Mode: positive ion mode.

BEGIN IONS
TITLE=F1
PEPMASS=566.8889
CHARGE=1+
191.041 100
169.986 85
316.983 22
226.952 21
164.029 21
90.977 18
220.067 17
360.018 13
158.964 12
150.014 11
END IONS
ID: Likely inorganic or metal-containing ion. This scan alone may not settle the call. Confidence 0.78. RT = 0.6 min

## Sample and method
Organism or sample type: Rattus norvegicus
Acquired on: Q Exactive
Time: baseline
Sex: female
Project: Nicotine Feeding Response Metabolomics
Repository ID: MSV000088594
